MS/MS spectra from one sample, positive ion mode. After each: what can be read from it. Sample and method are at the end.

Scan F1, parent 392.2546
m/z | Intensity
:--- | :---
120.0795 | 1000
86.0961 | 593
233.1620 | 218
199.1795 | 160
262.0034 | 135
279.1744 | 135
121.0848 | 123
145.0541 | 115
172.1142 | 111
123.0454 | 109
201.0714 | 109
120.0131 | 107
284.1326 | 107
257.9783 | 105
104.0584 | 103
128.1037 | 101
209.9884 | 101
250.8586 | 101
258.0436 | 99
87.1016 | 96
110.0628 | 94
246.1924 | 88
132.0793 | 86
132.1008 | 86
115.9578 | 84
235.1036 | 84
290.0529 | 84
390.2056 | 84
Likely formula C21H33N3O4 ([M+H]+, ion C21H34N3O4+). tR 3.0 min.

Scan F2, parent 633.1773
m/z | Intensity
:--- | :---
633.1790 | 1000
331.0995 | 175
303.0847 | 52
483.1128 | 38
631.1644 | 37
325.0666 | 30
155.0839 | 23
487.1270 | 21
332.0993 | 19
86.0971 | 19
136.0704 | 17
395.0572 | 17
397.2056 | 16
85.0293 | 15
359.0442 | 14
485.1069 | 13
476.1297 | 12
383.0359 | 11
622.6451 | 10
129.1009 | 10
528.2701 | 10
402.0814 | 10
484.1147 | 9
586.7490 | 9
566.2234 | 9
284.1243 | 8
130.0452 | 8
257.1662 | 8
Fragments with one fitting formula: 86.0971 C5H12N+, 85.0293 C4H5O2+. tR 2.8 min.

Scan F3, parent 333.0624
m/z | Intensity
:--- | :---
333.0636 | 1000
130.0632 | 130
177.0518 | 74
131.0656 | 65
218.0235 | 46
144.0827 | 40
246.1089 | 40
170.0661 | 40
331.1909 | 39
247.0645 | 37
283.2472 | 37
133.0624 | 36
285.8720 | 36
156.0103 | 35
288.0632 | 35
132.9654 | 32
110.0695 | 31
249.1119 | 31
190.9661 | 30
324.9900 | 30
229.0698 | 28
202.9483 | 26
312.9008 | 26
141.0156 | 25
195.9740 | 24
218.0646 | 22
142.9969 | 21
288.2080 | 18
Composition C12H14N4NaO4S+; not identified further. Another ion of the same compound would help confirm this. tR 3.4 min.

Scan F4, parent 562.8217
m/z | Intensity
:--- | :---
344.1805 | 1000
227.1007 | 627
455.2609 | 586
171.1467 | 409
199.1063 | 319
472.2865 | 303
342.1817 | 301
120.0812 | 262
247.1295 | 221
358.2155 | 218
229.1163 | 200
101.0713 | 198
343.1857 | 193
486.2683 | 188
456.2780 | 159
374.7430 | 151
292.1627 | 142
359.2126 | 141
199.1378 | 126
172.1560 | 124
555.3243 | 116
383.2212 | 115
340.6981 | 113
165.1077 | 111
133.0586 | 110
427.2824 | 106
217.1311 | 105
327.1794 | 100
Fragments with one fitting formula: 120.0812 C8H10N+, 101.0713 C4H9N2O+. Possible markers: 120.0812 (phenylalanine immonium). tR 3.1 min.

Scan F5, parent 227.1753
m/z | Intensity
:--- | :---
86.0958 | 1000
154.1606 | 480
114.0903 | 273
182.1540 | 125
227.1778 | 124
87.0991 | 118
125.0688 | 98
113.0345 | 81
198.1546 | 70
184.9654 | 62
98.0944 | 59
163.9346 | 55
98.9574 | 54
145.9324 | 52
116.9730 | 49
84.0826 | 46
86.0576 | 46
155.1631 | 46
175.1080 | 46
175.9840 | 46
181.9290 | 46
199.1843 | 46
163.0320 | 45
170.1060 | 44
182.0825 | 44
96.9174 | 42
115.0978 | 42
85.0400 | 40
Composition C12H23N2O2+; not identified further. Likely class: Carboxylic acids and derivatives. A better scan would help confirm this. (p = 0.95). tR 3.2 min.
Ranked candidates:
- Cyclo(L-leucyl-leucyl), CC(C)CC1NC(=O)C(CC(C)C)NC1=O as [M+H]+ 0.17
- Leucylleucine, CC(C)CC(N)C(=O)NC(CC(C)C)C(=O)O as [M+H-H2O]+ 0.05
- Cyclo-(Leu-Ile), CCC(C)C1N=C(O)C(CC(C)C)N=C1O as [M+H]+ 0.04
- other 0.74
Peak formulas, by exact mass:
- m/z 85.0400 C3H5N2O+
- m/z 86.0958 C5H12N+
- m/z 113.0345 C4H5N2O2+
- m/z 182.1540 C11H20NO+ loss of CH3NO
- m/z 227.1778 C12H23N2O2+ (precursor)

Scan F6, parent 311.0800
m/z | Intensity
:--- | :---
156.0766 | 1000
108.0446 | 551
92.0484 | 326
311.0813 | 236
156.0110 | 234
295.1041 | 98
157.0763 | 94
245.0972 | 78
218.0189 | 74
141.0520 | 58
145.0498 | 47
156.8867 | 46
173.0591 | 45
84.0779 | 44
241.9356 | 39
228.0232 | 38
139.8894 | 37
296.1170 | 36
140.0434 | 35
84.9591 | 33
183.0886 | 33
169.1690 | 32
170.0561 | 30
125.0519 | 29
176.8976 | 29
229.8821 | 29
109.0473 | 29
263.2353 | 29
[M+H]+ of C12H14N4O4S; best candidate, uncertain: Sulfadimethoxine, COc1cc(NS(=O)(=O)c2ccc(N)cc2)nc(OC)n1. Likely class: Benzene and substituted derivatives. A better scan would help confirm this. (p = 0.50). tR 3.4 min.
Ranked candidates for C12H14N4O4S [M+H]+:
- Sulfadimethoxine, COc1cc(NS(=O)(=O)c2ccc(N)cc2)nc(OC)n1 0.50
- Sulfadoxine, COc1ncnc(NS(=O)(=O)c2ccc(N)cc2)c1OC 0.11
- sulphamoprine, COc1cc(OC)nc(NS(=O)(=O)c2ccc(N)cc2)n1 0.05
- other 0.34
Peak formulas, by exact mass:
- m/z 108.0446 C6H6NO+
- m/z 145.0498 C6H9O4+
- m/z 156.0110 C6H6NO2S+
- m/z 156.0766 C6H10N3O2+
- m/z 157.0763 C10H9N2+
- m/z 311.0813 C12H15N4O4S+ (precursor)

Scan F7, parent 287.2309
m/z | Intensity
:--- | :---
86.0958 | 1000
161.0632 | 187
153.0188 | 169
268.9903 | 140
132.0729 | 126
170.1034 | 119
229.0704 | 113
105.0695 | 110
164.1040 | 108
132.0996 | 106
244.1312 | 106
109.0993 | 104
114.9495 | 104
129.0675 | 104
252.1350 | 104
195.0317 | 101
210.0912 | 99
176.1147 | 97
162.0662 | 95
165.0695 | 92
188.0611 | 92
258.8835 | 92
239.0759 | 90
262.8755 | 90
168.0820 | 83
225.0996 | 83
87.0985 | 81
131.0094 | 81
Fragments with one fitting formula: 86.0958 C5H12N+. Possible markers: 86.0958 (leucine or isoleucine immonium). tR 3.3 min.

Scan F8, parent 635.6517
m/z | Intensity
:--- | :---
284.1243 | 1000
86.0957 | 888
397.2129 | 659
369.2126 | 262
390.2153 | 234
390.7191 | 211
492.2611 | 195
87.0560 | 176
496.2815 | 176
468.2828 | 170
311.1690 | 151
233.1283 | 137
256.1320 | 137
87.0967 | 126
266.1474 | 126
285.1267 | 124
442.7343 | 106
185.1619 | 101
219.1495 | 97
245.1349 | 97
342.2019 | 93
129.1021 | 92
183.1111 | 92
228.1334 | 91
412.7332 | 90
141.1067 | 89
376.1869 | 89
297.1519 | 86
Fragments with one fitting formula: 87.0560 C3H7N2O+, 86.0957 C5H12N+. Possible markers: 86.0957 (leucine or isoleucine immonium). tR 2.8 min.

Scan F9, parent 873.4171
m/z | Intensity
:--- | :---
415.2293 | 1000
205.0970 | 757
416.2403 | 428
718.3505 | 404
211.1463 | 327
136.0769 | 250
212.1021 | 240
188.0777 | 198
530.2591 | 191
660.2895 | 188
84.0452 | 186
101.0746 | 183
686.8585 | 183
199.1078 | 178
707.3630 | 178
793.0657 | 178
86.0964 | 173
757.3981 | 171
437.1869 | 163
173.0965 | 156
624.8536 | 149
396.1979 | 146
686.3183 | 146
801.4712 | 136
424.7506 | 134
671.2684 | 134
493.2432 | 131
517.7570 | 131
Fragments with one fitting formula: 86.0964 C5H12N+, 84.0452 C4H6NO+. Possible markers: 86.0964 (leucine or isoleucine immonium), 84.0452 (glutamate or glutamine fragment). tR 3.1 min.

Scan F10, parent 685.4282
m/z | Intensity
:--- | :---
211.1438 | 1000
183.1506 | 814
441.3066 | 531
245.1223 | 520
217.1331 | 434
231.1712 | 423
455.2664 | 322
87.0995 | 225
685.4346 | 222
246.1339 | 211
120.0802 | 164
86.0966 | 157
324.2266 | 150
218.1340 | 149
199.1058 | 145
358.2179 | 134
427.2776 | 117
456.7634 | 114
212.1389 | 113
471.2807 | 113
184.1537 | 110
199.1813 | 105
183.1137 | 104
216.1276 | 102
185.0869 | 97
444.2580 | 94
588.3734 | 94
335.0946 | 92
[M+H]+ of C36H56N6O7; a weak lead is CCC(C)C(NC(=O)C(NC(=O)C1CCCN1C(=O)C(Cc1ccccc1)NC(=O)C1CCCN1)C(C)CC)C(=O)NC(C(=O)O)C(C)C or something close to it. Likely class: Polypeptides. (p = 0.51). tR 3.3 min.
Ranked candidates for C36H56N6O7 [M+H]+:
- CCC(C)C(NC(=O)C(NC(=O)C1CCCN1C(=O)C(Cc1ccccc1)NC(=O)C1CCCN1)C(C)CC)C(=O)NC(C(=O)O)C(C)C 0.15
- other 0.85
Peak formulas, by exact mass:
- m/z 86.0966 C5H12N+
- m/z 120.0802 C8H10N+
- m/z 183.1137 C9H15N2O2+
- m/z 199.1058 C7H13N5O2+•
- m/z 199.1813 C11H23N2O+
- m/z 211.1438 C11H19N2O2+
- m/z 212.1389 C10H18N3O2+
- m/z 217.1331 C13H17N2O+
- m/z 231.1712 C11H23N2O3+
- m/z 358.2179 C25H28NO+
- m/z 441.3066 C22H41N4O5+
- m/z 455.2664 C25H35N4O4+
- m/z 471.2807 C22H39N4O7+
- m/z 588.3734 C31H50N5O6+ loss of C5H7NO
- m/z 685.4346 C36H57N6O7+ (precursor)

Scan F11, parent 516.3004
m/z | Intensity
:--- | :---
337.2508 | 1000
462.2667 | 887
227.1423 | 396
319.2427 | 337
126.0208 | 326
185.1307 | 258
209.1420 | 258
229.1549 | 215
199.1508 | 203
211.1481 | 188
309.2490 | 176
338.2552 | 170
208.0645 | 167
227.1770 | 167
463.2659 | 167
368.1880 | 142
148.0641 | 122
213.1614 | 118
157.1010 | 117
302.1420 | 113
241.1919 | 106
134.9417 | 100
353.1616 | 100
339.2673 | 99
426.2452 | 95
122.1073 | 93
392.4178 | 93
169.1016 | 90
[M+H]+ of C26H45NO7S; probably Taurocholic acid, CC(CCC(=O)NCCS(=O)(=O)O)C1CCC2C3C(O)CC4CC(O)CCC4(C)C3CC(O)C12C or a near isomer. Likely class: Steroids and steroid derivatives. (p = 0.74). tR 4.0 min.
Peak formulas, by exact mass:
- m/z 157.1010 C12H13+
- m/z 169.1016 C13H13+
- m/z 199.1508 C12H23S+
- m/z 208.0645 C7H14NO4S+
- m/z 209.1420 C12H19NO2+•
- m/z 211.1481 C16H19+
- m/z 227.1423 C16H19O+
- m/z 302.1420 C14H24NO4S+
- m/z 319.2427 C24H31+
- m/z 337.2508 C24H33O+
- m/z 339.2673 C24H35O+
- m/z 353.1616 C15H29O7S+
- m/z 368.1880 C19H30NO4S+
- m/z 426.2452 C26H36NO2S+ loss of H10O5
- m/z 462.2667 C26H40NO4S+ loss of 3 H2O

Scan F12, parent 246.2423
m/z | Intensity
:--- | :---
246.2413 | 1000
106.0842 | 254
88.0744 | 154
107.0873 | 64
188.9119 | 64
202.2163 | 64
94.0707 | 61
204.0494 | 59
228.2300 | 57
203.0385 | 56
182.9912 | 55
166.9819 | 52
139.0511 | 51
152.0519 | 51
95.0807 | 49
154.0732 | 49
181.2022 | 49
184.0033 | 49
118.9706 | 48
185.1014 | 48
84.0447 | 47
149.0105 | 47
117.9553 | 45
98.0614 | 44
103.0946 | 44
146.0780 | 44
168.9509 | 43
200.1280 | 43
Best ion formula, uncertain: C14H32NO2+. tR 3.7 min.

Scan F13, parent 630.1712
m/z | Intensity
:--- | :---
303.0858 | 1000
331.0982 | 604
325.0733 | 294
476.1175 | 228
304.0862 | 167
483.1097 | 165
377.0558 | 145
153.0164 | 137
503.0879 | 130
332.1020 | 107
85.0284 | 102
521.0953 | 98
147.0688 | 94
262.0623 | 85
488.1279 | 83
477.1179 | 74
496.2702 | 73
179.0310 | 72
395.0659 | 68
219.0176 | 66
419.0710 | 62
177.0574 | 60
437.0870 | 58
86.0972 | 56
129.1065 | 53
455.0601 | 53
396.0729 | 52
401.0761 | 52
Fragments with one fitting formula: 86.0972 C5H12N+, 85.0284 C4H5O2+. tR 2.9 min.

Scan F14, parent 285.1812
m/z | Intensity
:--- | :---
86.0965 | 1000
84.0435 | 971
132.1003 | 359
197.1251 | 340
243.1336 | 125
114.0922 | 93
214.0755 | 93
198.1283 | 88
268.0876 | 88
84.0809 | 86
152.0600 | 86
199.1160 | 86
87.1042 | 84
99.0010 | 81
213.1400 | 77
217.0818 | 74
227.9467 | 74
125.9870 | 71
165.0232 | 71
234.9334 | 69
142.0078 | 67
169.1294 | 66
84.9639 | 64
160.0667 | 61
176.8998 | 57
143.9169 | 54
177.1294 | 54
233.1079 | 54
Likely formula C14H24N2O4 ([M+H]+, ion C14H25N2O4+). Likely class: Carboxylic acids and derivatives. (p = 0.79). tR 3.5 min.
Peak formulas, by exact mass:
- m/z 84.0435 C4H6NO+
- m/z 84.0809 C5H10N+
- m/z 86.0965 C5H12N+
- m/z 114.0922 C6H12NO+
- m/z 243.1336 C11H19N2O4+ loss of C3H6

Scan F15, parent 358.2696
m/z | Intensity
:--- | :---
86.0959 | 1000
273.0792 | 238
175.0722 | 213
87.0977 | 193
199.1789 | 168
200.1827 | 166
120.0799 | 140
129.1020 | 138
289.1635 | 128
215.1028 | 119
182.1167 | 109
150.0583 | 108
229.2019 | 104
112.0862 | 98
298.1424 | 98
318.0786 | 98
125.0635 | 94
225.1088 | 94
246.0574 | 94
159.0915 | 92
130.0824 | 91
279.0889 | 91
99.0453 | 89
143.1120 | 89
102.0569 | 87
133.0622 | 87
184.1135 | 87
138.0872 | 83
Composition C18H36N3O4+; not identified further. A better scan would help confirm this. (p = 0.93). tR 2.8 min.
Ranked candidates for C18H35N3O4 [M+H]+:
- Leu-leu-leu, CC(C)CC(N)C(=O)NC(CC(C)C)C(=O)NC(CC(C)C)C(=O)O 0.29
- Ile-Ile-Ile, CCC(C)C(N)C(=O)NC(C(=O)NC(C(=O)O)C(C)CC)C(C)CC 0.09
- Leu-Ile-Ile, CCC(C)C(NC(=O)C(NC(=O)C(N)CC(C)C)C(C)CC)C(=O)O 0.05
- Leu-Leu-Ile, CCC(C)C(NC(=O)C(CC(C)C)NC(=O)C(N)CC(C)C)C(=O)O 0.04
- Ile-Ile-Leu, CCC(C)C(N)C(=O)NC(C(=O)NC(CC(C)C)C(=O)O)C(C)CC 0.03
- other 0.50
Peak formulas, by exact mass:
- m/z 86.0959 C5H12N+
- m/z 112.0862 C5H10N3+
- m/z 120.0799 C8H10N+
- m/z 129.1020 C6H13N2O+
- m/z 138.0872 C3H12N3O3+
- m/z 159.0915 C10H11N2+
- m/z 175.0722 C6H11N2O4+
- m/z 182.1167 C10H16NO2+
- m/z 215.1028 C9H15N2O4+

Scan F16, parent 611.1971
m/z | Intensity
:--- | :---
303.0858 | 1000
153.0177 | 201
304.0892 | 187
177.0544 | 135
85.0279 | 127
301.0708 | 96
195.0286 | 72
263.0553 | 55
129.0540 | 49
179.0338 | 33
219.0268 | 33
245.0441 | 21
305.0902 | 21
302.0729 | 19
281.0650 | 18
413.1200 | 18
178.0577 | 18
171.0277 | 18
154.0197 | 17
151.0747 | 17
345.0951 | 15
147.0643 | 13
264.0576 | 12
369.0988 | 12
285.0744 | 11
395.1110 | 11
[M+H]+ of C28H34O15; a weak lead is Hesperidin, COc1ccc(C2CC(=O)c3c(O)cc(OC4OC(COC5OC(C)C(O)C(O)C5O)C(O)C(O)C4O)cc3O2)cc1O or something close to it. Likely class: Flavonoids. (p = 0.52). tR 2.9 min.
Ranked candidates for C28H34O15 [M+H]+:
- Hesperidin, COc1ccc(C2CC(=O)c3c(O)cc(OC4OC(COC5OC(C)C(O)C(O)C5O)C(O)C(O)C4O)cc3O2)cc1O 0.52
- Neohesperidin, COc1ccc(C2CC(=O)c3c(O)cc(OC4OC(CO)C(O)C(O)C4OC4OC(C)C(O)C(O)C4O)cc3O2)cc1O 0.15
- other 0.33
Peak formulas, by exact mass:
- m/z 85.0279 C4H5O2+
- m/z 129.0540 C6H9O3+
- m/z 153.0177 C7H5O4+
- m/z 177.0544 C10H9O3+
- m/z 195.0286 C9H7O5+
- m/z 263.0553 C13H11O6+
- m/z 301.0708 C16H13O6+
- m/z 303.0858 C16H15O6+

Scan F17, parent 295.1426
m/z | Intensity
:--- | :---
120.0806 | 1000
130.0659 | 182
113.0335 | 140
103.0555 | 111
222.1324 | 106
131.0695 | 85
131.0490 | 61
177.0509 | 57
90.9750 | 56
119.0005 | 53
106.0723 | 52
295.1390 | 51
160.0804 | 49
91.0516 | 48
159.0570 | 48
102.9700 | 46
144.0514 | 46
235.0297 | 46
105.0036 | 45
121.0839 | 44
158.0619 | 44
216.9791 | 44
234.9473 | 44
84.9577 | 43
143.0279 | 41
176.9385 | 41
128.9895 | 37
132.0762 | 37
Likely formula C18H18N2O2 ([M+H]+, ion C18H19N2O2+). A better scan would help confirm this. (p = 0.75). tR 3.5 min.
Peak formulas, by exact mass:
- m/z 120.0806 C8H10N+
- m/z 130.0659 C9H8N+
- m/z 131.0490 C9H7O+

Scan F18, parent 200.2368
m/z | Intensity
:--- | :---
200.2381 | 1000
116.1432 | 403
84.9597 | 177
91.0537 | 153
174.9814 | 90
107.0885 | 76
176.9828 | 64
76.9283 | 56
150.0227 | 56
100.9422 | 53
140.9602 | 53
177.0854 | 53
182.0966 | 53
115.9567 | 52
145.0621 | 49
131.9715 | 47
Best ion formula, uncertain: C13H30N+. tR 3.9 min.

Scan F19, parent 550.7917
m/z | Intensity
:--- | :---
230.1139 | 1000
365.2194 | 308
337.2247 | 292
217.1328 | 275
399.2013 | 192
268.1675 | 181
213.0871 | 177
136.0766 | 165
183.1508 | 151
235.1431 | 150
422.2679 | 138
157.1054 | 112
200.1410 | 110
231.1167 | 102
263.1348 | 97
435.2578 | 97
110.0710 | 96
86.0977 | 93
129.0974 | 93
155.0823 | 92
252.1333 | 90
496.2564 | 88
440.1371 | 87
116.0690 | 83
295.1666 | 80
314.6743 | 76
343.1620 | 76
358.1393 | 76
Fragments with one fitting formula: 136.0766 C8H10NO+, 110.0710 C5H8N3+. Possible markers: 136.0766 (tyrosine immonium). tR 2.9 min.

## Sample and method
Organism or sample type: Propionibacterium humerusii
Acquired on: maXis
Preparation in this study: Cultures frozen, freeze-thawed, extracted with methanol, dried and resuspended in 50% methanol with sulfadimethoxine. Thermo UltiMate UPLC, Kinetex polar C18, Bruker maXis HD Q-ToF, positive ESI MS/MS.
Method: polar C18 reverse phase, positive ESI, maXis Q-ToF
Strain: Propionibacterium acnes HL044PA1
Medium: fecal culture medium with bile salts
Time: 72 h anaerobic incubation
Extract: methanol
Material: bacterial culture
Study: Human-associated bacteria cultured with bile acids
